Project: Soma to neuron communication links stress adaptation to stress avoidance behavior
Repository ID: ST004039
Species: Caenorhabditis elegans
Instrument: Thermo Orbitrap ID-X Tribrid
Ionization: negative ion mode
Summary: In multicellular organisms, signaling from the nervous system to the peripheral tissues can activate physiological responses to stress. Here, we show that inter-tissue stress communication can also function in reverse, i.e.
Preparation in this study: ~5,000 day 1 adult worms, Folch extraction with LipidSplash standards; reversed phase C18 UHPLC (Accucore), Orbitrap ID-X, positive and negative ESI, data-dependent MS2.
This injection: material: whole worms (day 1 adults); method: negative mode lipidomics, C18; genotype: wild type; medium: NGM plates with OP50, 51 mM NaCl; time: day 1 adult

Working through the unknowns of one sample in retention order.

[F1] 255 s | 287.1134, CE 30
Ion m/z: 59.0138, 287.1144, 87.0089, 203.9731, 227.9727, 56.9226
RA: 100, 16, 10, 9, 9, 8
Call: Best ion formula, uncertain: C13H19O7-. Estimated probability 0.56.
Peak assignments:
59.0138 C2H3O2-
87.0089 C3H3O3-
287.1144 C13H19O7- (precursor)

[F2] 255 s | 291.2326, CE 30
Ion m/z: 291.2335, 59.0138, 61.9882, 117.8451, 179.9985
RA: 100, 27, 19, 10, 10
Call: The ion is C19H31O2-. A better scan would help confirm this.

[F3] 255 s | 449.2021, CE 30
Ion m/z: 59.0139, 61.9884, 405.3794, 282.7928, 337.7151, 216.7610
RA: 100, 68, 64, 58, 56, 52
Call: Best ion formula, uncertain: C20H33O11-. This ion alone may not settle the call. Much of the strong signal is not assigned to this ion. The spectrum may be mixed.

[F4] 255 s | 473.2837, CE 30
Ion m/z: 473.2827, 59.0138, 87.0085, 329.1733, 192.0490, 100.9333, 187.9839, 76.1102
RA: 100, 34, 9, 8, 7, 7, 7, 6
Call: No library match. No confident formula. The spectrum may be mixed.

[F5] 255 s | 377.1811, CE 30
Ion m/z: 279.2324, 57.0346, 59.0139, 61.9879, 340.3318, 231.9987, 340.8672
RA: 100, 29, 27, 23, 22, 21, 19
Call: The ion is C17H29O9-. A better scan would help confirm this. Much of the strong signal is not assigned to this ion.

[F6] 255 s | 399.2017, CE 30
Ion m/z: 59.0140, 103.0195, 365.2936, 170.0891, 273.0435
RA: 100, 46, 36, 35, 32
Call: Best ion formula, uncertain: C20H31O8-. Estimated probability 0.79. The spectrum may be mixed.
Peak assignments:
59.0140 C2H3O2-

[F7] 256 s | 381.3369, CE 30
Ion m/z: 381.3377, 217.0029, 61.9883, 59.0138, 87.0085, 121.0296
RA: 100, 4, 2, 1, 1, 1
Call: The ion is C24H45O3-. A better scan would help confirm this.

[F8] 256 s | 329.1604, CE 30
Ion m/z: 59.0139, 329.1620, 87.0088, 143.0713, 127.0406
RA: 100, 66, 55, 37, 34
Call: Best ion formula, uncertain: C16H25O7-. A better scan would help confirm this. Estimated probability 0.88. The spectrum may be mixed.
Peak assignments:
59.0139 C2H3O2-
87.0088 C3H3O3-
127.0406 C6H7O3-
143.0713 C7H11O3-
329.1620 C16H25O7- (precursor)

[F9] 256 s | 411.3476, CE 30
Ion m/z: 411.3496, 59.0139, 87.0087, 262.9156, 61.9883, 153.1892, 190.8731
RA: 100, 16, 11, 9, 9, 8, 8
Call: The ion is C25H47O4-. A better scan would help confirm this.

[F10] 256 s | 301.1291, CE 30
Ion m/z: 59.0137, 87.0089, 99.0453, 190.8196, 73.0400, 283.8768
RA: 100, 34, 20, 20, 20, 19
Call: Best ion formula, uncertain: C14H21O7-. Estimated probability 0.87. The spectrum may be mixed.
Peak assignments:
59.0137 C2H3O2-
87.0089 C3H3O3-
99.0453 C5H7O2-

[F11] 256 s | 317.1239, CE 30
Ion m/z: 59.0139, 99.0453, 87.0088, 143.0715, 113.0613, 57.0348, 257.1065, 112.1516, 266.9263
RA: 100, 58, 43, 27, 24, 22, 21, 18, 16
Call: Best ion formula, uncertain: C14H21O8-. Estimated probability 0.57. The spectrum may be mixed.
Peak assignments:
57.0348 C3H5O-
59.0139 C2H3O2-
87.0088 C3H3O3-
99.0453 C5H7O2-
113.0613 C6H9O2-
143.0715 C7H11O3-

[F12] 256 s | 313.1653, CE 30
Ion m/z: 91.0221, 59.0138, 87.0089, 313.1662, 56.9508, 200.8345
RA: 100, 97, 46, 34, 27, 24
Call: Best ion formula, uncertain: C16H25O6-. A better scan would help confirm this. The spectrum may be mixed.

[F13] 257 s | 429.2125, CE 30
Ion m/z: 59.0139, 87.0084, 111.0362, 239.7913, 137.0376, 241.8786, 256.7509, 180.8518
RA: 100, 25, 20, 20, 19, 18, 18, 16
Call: Best ion formula, uncertain: C21H33O9-. A better scan would help confirm this. Estimated probability 0.75.
Peak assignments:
59.0139 C2H3O2-
87.0084 C3H3O3-

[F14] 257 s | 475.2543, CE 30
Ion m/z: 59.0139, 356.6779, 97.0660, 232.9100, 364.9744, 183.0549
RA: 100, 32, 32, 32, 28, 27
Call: Best ion formula, uncertain: C23H39O10-. A better scan would help confirm this. Estimated probability 0.90.
Peak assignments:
59.0139 C2H3O2-
97.0660 C6H9O-

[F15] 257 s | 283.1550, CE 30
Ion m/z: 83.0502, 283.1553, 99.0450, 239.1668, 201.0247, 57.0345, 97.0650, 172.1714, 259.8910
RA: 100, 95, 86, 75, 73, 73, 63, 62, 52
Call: The ion is C15H23O5-. A better scan would help confirm this. Estimated probability 0.98. The spectrum may be mixed.
Peak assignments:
57.0345 C3H5O-
83.0502 C5H7O-
97.0650 C6H9O-
99.0450 C5H7O2-
283.1553 C15H23O5- (precursor)

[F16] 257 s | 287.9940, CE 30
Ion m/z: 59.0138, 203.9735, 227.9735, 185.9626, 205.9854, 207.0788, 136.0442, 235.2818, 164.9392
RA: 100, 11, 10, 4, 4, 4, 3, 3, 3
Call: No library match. Candidate ion formulas, none certain: C8H8N3O5P2- (score 0.74, explains 67%); C6H11NO8PS- (score 0.23, explains 74%). If right, neutral C8H9N3O5P2, [M-H]-. If C8H8N3O5P2-: fragment formulas: 227.9735 C6H4N3O3P2-, 203.9735 C4H4N3O3P2-, 59.0138 C2H3O2-. Neutral losses: C2H4O2 to 227.9735.

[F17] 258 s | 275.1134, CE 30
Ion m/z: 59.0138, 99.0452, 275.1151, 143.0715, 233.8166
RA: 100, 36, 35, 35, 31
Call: The ion is C12H19O7-. A better scan would help confirm this. Estimated probability 0.97. The spectrum may be mixed.
Peak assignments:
59.0138 C2H3O2-
99.0452 C5H7O2-
143.0715 C7H11O3-
275.1151 C12H19O7- (precursor)

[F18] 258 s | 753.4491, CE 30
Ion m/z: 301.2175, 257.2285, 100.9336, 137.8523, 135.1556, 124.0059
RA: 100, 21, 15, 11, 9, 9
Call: Tentatively CCC=CCC=CCC=CCC=CCC=CCCCC(=O)OCC(COP(=O)(O)OC)OC(=O)CCCC=CCC=CCC=CCC=CCC=CCC or a related isomer (C44H67O8P, [M-H]-). Likely class: Glycerophospholipids. A better scan would help confirm this. Estimated probability 0.58.
Chance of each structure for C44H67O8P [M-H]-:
CCC=CCC=CCC=CCC=CCC=CCCCC(=O)OCC(COP(=O)(O)OC)OC(=O)CCCC=CCC=CCC=CCC=CCC=CCC 58%
none of these 42%
Peak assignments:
301.2175 C20H29O2-

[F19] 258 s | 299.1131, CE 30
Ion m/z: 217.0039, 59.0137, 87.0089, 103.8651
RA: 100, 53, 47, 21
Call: Best ion formula, uncertain: C14H19O7-. The spectrum may be mixed.
